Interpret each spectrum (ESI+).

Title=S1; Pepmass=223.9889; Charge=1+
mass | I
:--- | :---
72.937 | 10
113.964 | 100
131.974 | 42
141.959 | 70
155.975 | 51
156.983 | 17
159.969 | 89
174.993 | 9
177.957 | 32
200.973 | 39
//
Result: Reads as inorganic or metal-containing ion. Estimated probability 0.80. Eluted at 483 s.

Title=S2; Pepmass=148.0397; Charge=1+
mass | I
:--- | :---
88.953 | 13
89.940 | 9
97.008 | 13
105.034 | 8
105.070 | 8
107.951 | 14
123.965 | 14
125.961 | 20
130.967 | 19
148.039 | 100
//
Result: Ion formula probably C8H6NO2+. This scan alone may not settle the call. Eluted at 498 s.

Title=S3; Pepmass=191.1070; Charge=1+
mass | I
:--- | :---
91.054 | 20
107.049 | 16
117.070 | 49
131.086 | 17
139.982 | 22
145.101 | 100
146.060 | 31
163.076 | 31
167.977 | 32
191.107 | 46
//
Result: Composition C12H15O2+; not identified further. This scan alone may not settle the call. Estimated probability 0.96. Eluted at 481 s.
Ranked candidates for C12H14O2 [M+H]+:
- Butylphthalide, CCCCC1OC(=O)c2ccccc21, p=10%
- none of these, p=90%
Peak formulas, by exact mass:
- 91.054 C7H7+
- 107.049 C7H7O+ loss of C5H8O
- 117.070 C9H9+ loss of C3H6O2
- 131.086 C10H11+ loss of C2H4O2
- 145.101 C11H13+ loss of CH2O2
- 163.076 C10H11O2+ loss of C2H4
- 191.107 C12H15O2+ precursor

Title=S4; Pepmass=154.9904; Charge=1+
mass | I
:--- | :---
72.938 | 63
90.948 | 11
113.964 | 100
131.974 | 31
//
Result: Reads as inorganic or metal-containing ion. Estimated probability 0.80. Eluted at 475 s.

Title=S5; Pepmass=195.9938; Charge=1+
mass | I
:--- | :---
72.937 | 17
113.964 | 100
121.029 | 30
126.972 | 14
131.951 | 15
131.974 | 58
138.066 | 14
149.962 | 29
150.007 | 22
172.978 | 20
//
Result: Reads as inorganic or metal-containing ion. Estimated probability 0.80. Eluted at 486 s.

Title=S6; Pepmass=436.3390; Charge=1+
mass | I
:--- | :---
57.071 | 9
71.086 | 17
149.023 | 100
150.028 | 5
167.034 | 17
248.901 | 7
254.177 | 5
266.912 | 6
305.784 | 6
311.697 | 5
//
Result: Likely formula C26H42O4 ([M+NH4]+, ion C26H46NO4+). Class: Benzene and substituted derivatives. Estimated probability 0.91. Eluted at 499 s.
Ranked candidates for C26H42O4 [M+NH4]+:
- Dinonyl phthalate, CCCCCCCCCOC(=O)c1ccccc1C(=O)OCCCCCCCCC, p=11%
- Octyl decyl phthalate, CCCCCCCCCCOC(=O)c1ccccc1C(=O)OCCCCCCCC, p=5%
- 1-O-heptyl 2-O-undecyl benzene-1,2-dicarboxylate, CCCCCCCCCCCOC(=O)c1ccccc1C(=O)OCCCCCCC, p=4%
- bis(2-ethylheptyl) benzene-1,2-dicarboxylate, CCCCCC(CC)COC(=O)c1ccccc1C(=O)OCC(CC)CCCCC, p=3%
- none of these, p=77%
Peak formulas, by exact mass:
- 57.071 C4H9+
- 71.086 C5H11+
- 149.023 C8H5O3+
- 167.034 C8H7O4+

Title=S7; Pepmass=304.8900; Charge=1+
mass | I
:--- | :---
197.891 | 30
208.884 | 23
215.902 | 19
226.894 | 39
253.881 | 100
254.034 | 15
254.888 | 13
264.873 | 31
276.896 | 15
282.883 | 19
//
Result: Reads as inorganic or metal-containing ion. Estimated probability 0.80. Eluted at 494 s.

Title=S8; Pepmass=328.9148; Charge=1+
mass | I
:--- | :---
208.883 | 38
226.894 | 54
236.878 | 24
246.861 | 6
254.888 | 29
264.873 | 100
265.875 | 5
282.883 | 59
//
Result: Reads as inorganic or metal-containing ion. Estimated probability 0.80. Eluted at 486 s.

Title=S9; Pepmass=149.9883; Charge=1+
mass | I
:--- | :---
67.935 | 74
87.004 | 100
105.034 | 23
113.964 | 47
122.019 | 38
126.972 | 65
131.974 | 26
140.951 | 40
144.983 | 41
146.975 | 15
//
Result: Reads as inorganic or metal-containing ion. This scan alone may not settle the call. Estimated probability 0.78. Eluted at 475 s.

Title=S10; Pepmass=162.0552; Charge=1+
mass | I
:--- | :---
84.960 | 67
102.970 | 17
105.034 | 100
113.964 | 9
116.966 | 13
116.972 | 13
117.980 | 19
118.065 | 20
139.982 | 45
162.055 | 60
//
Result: Ion formula probably C9H8NO2+. Eluted at 494 s.

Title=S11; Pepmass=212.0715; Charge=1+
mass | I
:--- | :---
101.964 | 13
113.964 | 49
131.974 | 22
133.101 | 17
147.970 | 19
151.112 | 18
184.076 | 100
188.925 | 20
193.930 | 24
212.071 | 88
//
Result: Mass differences fit CO to 184.076. Small ions: 133.101 C10H13+. Eluted at 495 s.

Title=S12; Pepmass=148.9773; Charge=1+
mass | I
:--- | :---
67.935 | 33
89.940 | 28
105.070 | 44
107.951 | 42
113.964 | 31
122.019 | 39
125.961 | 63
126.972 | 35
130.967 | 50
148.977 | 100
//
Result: Reads as inorganic or metal-containing ion. Estimated probability 0.80. Eluted at 480 s.

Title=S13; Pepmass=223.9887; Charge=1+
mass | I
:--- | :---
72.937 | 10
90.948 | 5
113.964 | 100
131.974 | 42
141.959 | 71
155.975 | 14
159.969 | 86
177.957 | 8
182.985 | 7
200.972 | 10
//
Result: Reads as inorganic or metal-containing ion. Estimated probability 0.80. Eluted at 472 s.

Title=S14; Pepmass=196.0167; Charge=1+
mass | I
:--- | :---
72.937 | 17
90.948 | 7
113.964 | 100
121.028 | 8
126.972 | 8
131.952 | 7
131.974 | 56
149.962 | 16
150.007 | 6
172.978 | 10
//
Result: Reads as inorganic or metal-containing ion. Estimated probability 0.80. Eluted at 478 s.

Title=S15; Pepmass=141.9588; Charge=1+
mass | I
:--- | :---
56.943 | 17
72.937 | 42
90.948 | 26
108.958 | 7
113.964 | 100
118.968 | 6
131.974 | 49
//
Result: Reads as inorganic or metal-containing ion. Estimated probability 0.80. Eluted at 489 s.

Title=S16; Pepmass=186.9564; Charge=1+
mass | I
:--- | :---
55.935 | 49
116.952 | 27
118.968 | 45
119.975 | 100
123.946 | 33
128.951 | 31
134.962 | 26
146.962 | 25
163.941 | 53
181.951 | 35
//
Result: Reads as inorganic or metal-containing ion. Estimated probability 0.80. Eluted at 483 s.

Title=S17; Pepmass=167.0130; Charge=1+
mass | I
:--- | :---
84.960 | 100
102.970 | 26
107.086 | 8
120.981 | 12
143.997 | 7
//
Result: Reads as inorganic or metal-containing ion. Estimated probability 0.80. Eluted at 496 s.

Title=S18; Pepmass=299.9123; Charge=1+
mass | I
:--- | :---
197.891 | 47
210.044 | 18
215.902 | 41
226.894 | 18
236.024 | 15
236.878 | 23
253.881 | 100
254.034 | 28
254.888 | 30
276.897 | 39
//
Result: Reads as inorganic or metal-containing ion. Estimated probability 0.80. Eluted at 479 s.

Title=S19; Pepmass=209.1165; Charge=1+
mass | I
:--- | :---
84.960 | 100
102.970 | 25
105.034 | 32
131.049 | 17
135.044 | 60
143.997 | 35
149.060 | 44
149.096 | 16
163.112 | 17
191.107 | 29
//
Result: Mass differences fit H2O to 191.107, CH2O2 to 163.112, C2H4O2 to 149.096. Eluted at 488 s.

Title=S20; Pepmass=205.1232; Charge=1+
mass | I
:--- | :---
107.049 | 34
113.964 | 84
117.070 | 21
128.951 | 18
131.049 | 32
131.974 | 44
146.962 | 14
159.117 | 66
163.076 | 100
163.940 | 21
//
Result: Ion formula probably C13H17O2+. Estimated probability 0.86. Eluted at 477 s.
Ranked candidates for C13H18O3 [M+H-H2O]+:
- 2-Hydroxyibuprofen, CC(C(=O)O)c1ccc(CC(C)(C)O)cc1, p=30%
- none of these, p=70%
Peak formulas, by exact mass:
- 107.049 C7H7O+ loss of C6H10O
- 117.070 C9H9+ loss of C4H8O2
- 131.049 C9H7O+ loss of C4H10O
- 159.117 C12H15+ loss of CH2O2
- 163.076 C10H11O2+ loss of C3H6

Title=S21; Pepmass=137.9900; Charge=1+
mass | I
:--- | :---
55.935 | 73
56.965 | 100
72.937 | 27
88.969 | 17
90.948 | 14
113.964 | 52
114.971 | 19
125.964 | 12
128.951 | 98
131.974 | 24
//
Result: Reads as inorganic or metal-containing ion. Estimated probability 0.80. Eluted at 482 s.

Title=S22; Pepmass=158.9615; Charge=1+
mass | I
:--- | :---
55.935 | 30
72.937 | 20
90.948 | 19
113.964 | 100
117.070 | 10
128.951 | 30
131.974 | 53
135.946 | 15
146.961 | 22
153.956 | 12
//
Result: Reads as inorganic or metal-containing ion. Estimated probability 0.80. Eluted at 490 s.

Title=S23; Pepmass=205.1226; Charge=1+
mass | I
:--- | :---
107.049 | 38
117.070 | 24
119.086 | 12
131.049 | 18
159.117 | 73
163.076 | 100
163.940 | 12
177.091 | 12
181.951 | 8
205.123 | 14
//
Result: [M+H-H2O]+ of C13H18O3; probably 2-Hydroxyibuprofen, CC(C(=O)O)c1ccc(CC(C)(C)O)cc1 or a near isomer. Class: Phenylpropanoic acids. Estimated probability 0.81. Eluted at 498 s.
Ranked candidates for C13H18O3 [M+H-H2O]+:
- 2-Hydroxyibuprofen, CC(C(=O)O)c1ccc(CC(C)(C)O)cc1, p=23%
- 1-Hydroxyibuprofen, CC(C(=O)O)c1ccc(C(O)C(C)C)cc1, p=3%
- none of these, p=74%
Peak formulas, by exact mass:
- 107.049 C7H7O+ loss of C6H10O
- 117.070 C9H9+ loss of C4H8O2
- 119.086 C9H11+ loss of C4H6O2
- 131.049 C9H7O+ loss of C4H10O
- 159.117 C12H15+ loss of CH2O2
- 163.076 C10H11O2+ loss of C3H6
- 177.091 C11H13O2+ loss of C2H4
- 205.123 C13H17O2+ precursor

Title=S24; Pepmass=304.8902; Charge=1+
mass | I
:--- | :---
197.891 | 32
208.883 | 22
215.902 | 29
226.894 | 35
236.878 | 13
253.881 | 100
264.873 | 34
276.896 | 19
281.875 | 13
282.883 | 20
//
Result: Reads as inorganic or metal-containing ion. Estimated probability 0.80. Eluted at 482 s.

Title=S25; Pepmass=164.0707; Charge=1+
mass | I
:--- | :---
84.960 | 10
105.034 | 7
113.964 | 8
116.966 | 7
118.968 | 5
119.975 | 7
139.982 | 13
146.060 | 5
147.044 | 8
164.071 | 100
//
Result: Likely formula C9H9NO2 ([M+H]+, ion C9H10NO2+). Eluted at 485 s.

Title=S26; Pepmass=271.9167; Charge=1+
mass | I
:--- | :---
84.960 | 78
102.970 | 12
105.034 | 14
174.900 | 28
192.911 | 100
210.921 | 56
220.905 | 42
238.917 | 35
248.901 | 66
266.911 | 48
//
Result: Reads as inorganic or metal-containing ion. Estimated probability 0.80. Eluted at 479 s.

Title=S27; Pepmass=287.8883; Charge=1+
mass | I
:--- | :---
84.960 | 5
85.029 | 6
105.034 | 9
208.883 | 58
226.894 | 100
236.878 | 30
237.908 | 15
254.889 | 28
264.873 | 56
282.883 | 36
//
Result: Reads as inorganic or metal-containing ion. Estimated probability 0.80. Eluted at 488 s.

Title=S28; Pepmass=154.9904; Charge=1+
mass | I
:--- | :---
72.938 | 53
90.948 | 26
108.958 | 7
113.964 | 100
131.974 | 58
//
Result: Reads as inorganic or metal-containing ion. Estimated probability 0.80. Eluted at 496 s.

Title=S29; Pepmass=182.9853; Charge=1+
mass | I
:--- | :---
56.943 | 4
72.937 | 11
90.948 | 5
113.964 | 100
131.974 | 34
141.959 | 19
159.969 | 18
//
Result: Reads as inorganic or metal-containing ion. Estimated probability 0.80. Eluted at 483 s.

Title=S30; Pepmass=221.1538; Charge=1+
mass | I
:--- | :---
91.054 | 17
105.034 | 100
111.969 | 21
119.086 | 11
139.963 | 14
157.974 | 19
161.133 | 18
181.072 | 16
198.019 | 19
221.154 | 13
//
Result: Likely formula C14H20O2 ([M+H]+, ion C14H21O2+). Estimated probability 0.84. Eluted at 483 s.
Peak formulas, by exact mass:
- 91.054 C7H7+
- 105.034 C7H5O+
- 119.086 C9H11+
- 161.133 C12H17+ loss of C2H4O2
- 221.154 C14H21O2+ precursor

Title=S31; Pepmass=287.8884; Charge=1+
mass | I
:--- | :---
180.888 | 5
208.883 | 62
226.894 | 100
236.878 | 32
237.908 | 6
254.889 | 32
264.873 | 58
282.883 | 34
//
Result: Reads as inorganic or metal-containing ion. Estimated probability 0.80. Eluted at 477 s.

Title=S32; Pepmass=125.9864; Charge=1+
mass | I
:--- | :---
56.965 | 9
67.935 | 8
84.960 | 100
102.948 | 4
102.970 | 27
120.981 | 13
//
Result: Reads as calcium adduct ion (CaC3H4NO2+). Estimated probability 0.65. Eluted at 486 s.

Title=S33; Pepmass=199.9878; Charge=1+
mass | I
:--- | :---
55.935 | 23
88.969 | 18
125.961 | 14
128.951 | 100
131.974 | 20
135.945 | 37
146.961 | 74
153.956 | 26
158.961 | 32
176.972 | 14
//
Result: Reads as inorganic or metal-containing ion. Estimated probability 0.80. Eluted at 477 s.

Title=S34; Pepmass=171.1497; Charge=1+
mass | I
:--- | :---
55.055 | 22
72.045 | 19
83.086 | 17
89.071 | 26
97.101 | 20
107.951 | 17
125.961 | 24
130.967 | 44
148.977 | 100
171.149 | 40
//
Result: Ion formula probably C9H19N2O+. Some main peaks are unassigned, so the spectrum may be mixed. Eluted at 497 s.

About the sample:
Source: Homo sapiens
Acquired on: Q Exactive
Study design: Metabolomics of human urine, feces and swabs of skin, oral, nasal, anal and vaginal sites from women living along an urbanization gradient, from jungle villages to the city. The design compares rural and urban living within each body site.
Extract: methanol
Method: C18 positive ESI, Q Exactive
Material: urine
Clinical group: healthy
Title: Amerindians UrbanizationGradient
Repository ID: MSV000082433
